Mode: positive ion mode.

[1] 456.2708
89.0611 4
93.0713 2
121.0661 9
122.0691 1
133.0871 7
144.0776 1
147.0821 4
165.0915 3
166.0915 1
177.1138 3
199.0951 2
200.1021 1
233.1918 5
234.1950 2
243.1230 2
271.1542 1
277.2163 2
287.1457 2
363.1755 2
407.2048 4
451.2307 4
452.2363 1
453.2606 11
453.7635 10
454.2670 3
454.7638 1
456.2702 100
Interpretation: Fragments with one fitting formula: 93.0713 C7H9+, 89.0611 C4H9O2+. Often a marker: 89.0611 (polyethylene glycol unit); isomers are possible. Eluted at 6.6 min.

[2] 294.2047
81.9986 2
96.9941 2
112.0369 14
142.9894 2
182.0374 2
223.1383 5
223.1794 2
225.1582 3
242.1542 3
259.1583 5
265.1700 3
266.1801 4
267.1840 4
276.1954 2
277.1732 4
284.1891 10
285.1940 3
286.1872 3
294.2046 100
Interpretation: [M+Na]+ of C15H29NO3; probably N-Dodecanoyl-N-methylglycine, CCCCCCCCCCCC(=O)N(C)CC(=O)O or a near isomer. Eluted at 6.3 min.

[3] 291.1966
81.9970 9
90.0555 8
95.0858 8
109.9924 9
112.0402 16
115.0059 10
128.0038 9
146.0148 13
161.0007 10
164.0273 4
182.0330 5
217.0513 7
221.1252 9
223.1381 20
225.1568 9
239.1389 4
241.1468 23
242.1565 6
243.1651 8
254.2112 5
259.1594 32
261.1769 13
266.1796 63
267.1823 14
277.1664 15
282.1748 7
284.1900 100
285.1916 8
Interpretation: Fragments with one fitting formula: 90.0555 C3H8NO2+. Eluted at 6.3 min.

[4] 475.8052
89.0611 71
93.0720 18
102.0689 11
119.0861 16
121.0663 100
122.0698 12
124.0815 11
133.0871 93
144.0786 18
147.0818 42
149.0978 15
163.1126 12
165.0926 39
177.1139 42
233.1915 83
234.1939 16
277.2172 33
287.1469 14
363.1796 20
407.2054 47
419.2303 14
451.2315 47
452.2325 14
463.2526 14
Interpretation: Fragments with one fitting formula: 93.0720 C7H9+, 89.0611 C4H9O2+. Often a marker: 89.0611 (polyethylene glycol unit); isomers are possible. Eluted at 6.6 min.

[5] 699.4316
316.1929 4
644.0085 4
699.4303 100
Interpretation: The ion is C35H64NaO12+. This ion alone may not settle the call. Eluted at 6.5 min.

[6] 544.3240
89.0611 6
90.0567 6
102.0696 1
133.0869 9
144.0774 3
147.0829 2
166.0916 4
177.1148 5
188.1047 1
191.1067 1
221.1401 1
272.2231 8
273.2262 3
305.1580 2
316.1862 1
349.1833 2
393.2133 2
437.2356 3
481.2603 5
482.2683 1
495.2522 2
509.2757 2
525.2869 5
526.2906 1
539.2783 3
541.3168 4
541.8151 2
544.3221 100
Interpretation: Fragments with one fitting formula: 90.0567 C3H8NO2+, 89.0611 C4H9O2+. Often a marker: 89.0611 (polyethylene glycol unit); isomers are possible. Eluted at 6.2 min.

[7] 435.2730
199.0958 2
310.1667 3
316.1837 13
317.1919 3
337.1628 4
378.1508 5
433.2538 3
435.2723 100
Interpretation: Ion C23H40NaO6+, likely [M+Na]+ of C23H40O6; structure open. This ion alone may not settle the call. Eluted at 6.4 min.
Peaks:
199.0958 = C8H16NaO4+
337.1628 = C16H26NaO6+ loss of C7H14
435.2723 = precursor

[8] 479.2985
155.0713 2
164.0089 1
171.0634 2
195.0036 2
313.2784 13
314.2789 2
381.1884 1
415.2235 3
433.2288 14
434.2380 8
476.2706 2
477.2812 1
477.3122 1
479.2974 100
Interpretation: Best ion formula, uncertain: C25H44NaO7+. This ion alone may not settle the call. Eluted at 6.4 min.

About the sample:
Sample origin: Homo sapiens
Instrument: maXis
Study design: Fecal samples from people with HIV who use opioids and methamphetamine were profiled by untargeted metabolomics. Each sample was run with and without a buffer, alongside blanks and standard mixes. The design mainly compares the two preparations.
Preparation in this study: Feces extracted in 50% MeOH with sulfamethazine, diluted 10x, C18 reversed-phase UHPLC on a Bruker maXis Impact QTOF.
Sample: clinical group: HIV infection with opioid and methamphetamine addiction; method: C18 RP-UHPLC, Bruker maXis Impact; extract: 50% methanol; treatment: with buffer; material: feces
Title: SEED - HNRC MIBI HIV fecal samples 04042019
Keywords: CMI, SEED, HIV, fecal, Human
Accession: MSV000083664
